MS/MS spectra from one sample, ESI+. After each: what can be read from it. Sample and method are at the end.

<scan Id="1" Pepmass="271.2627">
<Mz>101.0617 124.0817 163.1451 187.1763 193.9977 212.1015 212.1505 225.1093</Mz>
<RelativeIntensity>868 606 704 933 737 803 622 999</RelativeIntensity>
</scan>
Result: Tentative composition C17H35O2+. A better scan would help confirm this. RT 8.0 min.

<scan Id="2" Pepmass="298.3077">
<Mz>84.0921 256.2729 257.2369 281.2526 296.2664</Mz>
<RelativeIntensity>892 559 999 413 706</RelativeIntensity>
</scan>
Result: Tentative composition C19H40NO+. RT 8.0 min.

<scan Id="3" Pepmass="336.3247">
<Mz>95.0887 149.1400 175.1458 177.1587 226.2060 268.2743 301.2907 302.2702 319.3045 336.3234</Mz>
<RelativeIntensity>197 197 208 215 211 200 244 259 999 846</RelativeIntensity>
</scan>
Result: Tentative composition C22H42NO+. A better scan would help confirm this. Some main peaks are unassigned, so the spectrum may be mixed. RT 8.0 min.

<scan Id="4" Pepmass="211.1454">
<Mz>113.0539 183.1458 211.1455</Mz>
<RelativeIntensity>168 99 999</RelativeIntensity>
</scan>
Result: Composition C11H19N2O2+; not identified further. A better scan would help confirm this. RT 8.1 min.

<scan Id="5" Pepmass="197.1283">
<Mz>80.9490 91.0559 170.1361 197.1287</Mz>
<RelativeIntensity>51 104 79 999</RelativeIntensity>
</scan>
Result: Tentative composition C10H17N2O2+. RT 8.1 min.

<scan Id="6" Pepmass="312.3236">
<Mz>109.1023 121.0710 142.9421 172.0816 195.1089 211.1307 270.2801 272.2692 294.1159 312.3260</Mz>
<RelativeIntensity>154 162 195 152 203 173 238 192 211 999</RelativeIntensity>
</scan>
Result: Tentative composition C20H42NO+. A better scan would help confirm this. RT 8.2 min.

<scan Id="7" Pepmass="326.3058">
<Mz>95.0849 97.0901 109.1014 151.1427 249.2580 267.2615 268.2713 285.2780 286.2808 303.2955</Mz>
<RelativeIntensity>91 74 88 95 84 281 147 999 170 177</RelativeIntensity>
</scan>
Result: Tentative composition C20H40NO2+. RT 8.2 min.
Fragment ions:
  285.2780 C18H37O2+
  249.2580 C18H33+
  109.1014 C8H13+
  95.0849 C7H11+

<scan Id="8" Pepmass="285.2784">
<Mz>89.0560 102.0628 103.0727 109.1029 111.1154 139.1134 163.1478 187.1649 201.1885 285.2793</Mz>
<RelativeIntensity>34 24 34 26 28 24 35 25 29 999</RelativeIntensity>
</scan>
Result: Tentative composition C18H37O2+. RT 8.2 min.

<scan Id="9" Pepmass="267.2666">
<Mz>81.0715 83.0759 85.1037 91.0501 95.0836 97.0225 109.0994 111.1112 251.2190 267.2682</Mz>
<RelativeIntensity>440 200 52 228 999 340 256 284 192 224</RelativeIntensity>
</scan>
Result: C18H35O+; most likely C18H34O as [M+H]+. No structure assigned. RT 8.2 min.
Fragment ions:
  267.2682 C18H35O+ (precursor)
  109.0994 C8H13+
  95.0836 C7H11+
  81.0715 C6H9+

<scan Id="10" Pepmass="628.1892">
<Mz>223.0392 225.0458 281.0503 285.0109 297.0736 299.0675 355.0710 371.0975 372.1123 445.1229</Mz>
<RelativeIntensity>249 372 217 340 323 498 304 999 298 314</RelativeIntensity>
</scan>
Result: No confident formula. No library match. RT 8.3 min.

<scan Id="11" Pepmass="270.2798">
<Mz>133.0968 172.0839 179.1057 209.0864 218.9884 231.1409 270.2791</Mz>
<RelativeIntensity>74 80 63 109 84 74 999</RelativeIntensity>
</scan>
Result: Tentative composition C17H36NO+. A better scan would help confirm this. RT 8.3 min.

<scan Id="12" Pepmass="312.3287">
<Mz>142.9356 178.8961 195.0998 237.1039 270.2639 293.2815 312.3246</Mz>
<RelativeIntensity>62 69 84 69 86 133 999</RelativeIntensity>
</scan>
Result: Tentative composition C20H42NO+. A better scan would help confirm this. RT 8.4 min.

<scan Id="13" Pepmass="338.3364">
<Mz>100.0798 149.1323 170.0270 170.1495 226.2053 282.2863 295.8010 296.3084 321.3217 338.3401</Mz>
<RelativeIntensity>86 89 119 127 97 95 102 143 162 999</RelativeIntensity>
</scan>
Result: Composition C22H44NO+; not identified further. A better scan would help confirm this. RT 8.4 min.

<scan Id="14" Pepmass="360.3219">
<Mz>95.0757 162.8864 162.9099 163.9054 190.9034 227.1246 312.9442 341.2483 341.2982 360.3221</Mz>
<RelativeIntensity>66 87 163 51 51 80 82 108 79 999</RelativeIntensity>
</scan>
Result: Composition C22H43NNaO+; not identified further. This ion alone may not settle the call. RT 8.4 min.

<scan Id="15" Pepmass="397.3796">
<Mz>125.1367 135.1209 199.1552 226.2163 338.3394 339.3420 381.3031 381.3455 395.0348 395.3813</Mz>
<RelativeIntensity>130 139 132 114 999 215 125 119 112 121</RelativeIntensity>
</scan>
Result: Tentative composition C24H49N2O2+. A better scan would help confirm this. RT 8.5 min.
Chance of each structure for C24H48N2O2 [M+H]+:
  8% N-(20-acetamidoicosyl)acetamide, CC(=O)NCCCCCCCCCCCCCCCCCCCCNC(C)=O
  6% CCCCCCCCCCCCCCCCCC(=O)NCCCCNC(C)=O (in silico)
  86% not listed
Fragment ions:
  381.3455 C23H45N2O2+
  338.3394 C22H44NO+
  226.2163 C14H28NO+

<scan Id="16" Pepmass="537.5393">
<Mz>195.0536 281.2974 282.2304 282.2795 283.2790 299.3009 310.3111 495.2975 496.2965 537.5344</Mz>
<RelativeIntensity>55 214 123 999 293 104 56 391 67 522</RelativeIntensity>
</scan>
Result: Tentative composition C34H69N2O2+. A better scan would help confirm this. RT 8.5 min.
Chance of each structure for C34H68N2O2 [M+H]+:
  24% N-[2-(hexadecanoylamino)ethyl]hexadecanamide, CCCCCCCCCCCCCCCC(=O)NCCNC(=O)CCCCCCCCCCCCCCC
  6% 2-hexyl-N-[2-(2-hexyldecanoylamino)ethyl]decanamide, CCCCCCCCC(CCCCCC)C(=O)NCCNC(=O)C(CCCCCC)CCCCCCCC
  70% not listed
Fragment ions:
  537.5344 C34H69N2O2+ (precursor)
  310.3111 C20H40NO+
  282.2795 C18H36NO+
  281.2974 C18H37N2+

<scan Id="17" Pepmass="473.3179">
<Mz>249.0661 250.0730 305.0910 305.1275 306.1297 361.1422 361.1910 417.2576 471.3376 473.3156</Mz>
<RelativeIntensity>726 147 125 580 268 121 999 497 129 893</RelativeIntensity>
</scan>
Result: C29H46O3P+; most likely C29H45O3P as [M+H]+. No structure assigned. Likely class: Benzene and substituted derivatives. RT 8.5 min.
Chance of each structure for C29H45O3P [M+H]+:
  25% CC(C)(C)c1ccc(OP(C)(=O)Oc2ccc(C(C)(C)C)cc2C(C)(C)C)c(C(C)(C)C)c1
  14% bis(2,4-ditert-butylphenyl) methyl phosphite, COP(Oc1ccc(C(C)(C)C)cc1C(C)(C)C)Oc1ccc(C(C)(C)C)cc1C(C)(C)C
  11% Cc1cc(C(C)(C)C)c(OP(O)Oc2ccc(C(C)(C)C)cc2C(C)(C)C)c(C(C)(C)C)c1
  50% not listed
Fragment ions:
  473.3156 C29H46O3P+ (precursor)
  417.2576 C25H38O3P+
  361.1910 C21H30O3P+
  305.1275 C17H22O3P+
  249.0661 C13H14O3P+

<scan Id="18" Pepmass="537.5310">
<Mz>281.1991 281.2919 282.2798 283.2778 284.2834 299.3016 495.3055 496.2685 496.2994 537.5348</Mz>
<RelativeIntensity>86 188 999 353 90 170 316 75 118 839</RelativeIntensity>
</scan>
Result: [M+H]+ of C34H68N2O2; a weak lead is N-[2-(hexadecanoylamino)ethyl]hexadecanamide, CCCCCCCCCCCCCCCC(=O)NCCNC(=O)CCCCCCCCCCCCCCC or something close to it. A better scan would help confirm this. RT 8.5 min.
Chance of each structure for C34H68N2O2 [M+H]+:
  70% N-[2-(hexadecanoylamino)ethyl]hexadecanamide, CCCCCCCCCCCCCCCC(=O)NCCNC(=O)CCCCCCCCCCCCCCC
  30% not listed
Fragment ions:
  537.5348 C34H69N2O2+ (precursor)
  282.2798 C18H36NO+
  281.2919 C18H37N2+

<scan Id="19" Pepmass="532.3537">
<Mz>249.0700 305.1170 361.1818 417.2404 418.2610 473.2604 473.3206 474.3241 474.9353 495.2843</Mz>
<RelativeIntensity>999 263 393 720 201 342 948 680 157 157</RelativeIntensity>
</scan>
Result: Formula candidates: C38H46NO+ 0.30. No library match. RT 8.5 min.

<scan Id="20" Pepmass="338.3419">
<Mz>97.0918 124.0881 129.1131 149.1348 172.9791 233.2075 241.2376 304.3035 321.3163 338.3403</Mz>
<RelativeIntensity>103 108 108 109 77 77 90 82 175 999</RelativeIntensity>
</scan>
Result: Composition C22H44NO+; not identified further. A better scan would help confirm this. RT 8.6 min.

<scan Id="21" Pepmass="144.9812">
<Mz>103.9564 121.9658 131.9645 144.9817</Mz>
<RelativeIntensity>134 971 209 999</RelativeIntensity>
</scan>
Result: Reads as inorganic or metal-containing ion. RT 8.6 min.

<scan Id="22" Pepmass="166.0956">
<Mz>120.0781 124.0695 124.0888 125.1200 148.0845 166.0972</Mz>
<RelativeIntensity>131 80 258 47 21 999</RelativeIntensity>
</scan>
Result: Composition C8H12N3O+; not identified further. A better scan would help confirm this. RT 8.6 min.

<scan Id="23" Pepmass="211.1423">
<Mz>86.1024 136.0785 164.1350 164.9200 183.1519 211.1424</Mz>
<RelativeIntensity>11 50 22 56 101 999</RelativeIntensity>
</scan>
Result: Composition C11H19N2O2+; not identified further. A better scan would help confirm this. RT 8.7 min.

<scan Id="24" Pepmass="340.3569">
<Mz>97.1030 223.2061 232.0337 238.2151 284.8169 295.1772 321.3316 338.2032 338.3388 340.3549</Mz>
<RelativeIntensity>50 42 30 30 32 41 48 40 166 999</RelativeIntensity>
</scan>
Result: Composition C22H46NO+; not identified further. A better scan would help confirm this. RT 8.7 min.

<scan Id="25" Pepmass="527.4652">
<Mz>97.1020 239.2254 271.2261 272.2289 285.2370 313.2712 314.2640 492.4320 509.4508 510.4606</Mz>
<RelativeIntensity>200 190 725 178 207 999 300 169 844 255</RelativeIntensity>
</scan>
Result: Tentative composition C32H63O5+. RT 8.7 min.
Fragment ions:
  509.4508 C32H61O4+
  313.2712 C19H37O3+
  271.2261 C16H31O3+
  97.1020 C7H13+

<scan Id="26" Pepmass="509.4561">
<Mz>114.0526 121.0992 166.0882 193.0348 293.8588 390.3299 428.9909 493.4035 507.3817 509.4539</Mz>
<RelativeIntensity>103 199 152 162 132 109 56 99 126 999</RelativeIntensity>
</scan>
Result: Composition C32H61O4+; not identified further. This ion alone may not settle the call. RT 8.7 min.

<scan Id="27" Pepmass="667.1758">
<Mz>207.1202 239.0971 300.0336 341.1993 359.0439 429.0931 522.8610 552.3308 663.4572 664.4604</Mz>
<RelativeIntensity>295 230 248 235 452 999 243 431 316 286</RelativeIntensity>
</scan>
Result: Reads as siloxane background ion. A better scan would help confirm this. RT 8.7 min.

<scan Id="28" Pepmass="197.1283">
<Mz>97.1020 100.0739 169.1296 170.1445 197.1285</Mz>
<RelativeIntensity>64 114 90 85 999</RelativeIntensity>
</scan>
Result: Tentative composition C10H17N2O2+. RT 8.7 min.
Chance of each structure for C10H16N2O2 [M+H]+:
  11% CCCC1NC(=O)C2CCCN2C1=O
  89% not listed
Fragment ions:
  197.1285 C10H17N2O2+ (precursor)
  100.0739 C5H10NO+
  97.1020 C7H13+

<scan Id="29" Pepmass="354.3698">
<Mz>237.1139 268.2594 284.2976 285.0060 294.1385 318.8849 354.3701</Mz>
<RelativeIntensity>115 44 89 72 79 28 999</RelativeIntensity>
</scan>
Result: Composition C23H48NO+; not identified further. A better scan would help confirm this. RT 8.8 min.

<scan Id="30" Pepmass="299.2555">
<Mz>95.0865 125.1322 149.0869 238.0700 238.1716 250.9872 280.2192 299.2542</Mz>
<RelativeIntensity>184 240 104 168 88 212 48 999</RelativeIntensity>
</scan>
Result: Tentative composition C18H35O3+. A better scan would help confirm this. RT 8.8 min.

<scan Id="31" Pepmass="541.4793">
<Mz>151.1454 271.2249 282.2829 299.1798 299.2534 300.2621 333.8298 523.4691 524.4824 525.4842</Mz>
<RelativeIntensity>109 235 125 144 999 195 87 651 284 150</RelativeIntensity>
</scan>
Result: Tentative composition C33H65O5+. A better scan would help confirm this. RT 8.8 min.

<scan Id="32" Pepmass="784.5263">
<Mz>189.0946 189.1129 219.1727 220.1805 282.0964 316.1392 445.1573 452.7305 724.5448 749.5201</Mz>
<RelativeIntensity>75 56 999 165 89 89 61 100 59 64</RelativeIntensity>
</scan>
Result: Tentatively Irganox 3114, CC(C)(C)c1cc(Cn2c(=O)n(Cc3cc(C(C)(C)C)c(O)c(C(C)(C)C)c3)c(=O)n(Cc3cc(C(C)(C)C)c(O)c(C(C)(C)C)c3)c2=O)cc(C(C)(C)C)c1O (C48H69N3O6, [M+H]+). RT 8.9 min.
Fragment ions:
  282.0964 C13H16NO6+
  220.1805 C13H22N3+
  189.1129 C9H17O4+

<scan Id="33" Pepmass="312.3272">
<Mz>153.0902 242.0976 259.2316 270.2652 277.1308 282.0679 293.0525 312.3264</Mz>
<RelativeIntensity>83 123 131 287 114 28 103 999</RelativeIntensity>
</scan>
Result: Tentative composition C20H42NO+. A better scan would help confirm this. RT 8.9 min.

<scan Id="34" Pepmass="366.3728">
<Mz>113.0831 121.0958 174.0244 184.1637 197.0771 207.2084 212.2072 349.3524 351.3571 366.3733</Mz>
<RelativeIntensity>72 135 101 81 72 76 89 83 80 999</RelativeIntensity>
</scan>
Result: Tentative composition C24H48NO+. RT 9.0 min.

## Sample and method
Organism: Staphylococcus epidermidis
Acquired on: maXis
Preparation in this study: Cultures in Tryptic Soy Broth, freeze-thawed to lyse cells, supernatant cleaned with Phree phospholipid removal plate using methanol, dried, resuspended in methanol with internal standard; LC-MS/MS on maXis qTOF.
This injection: medium: Tryptic Soy Broth; setting: healthy human skin isolate; material: bacterial culture supernatant extract; extract: methanol
Data set: Staphylococcus healthy skin isolates
Repository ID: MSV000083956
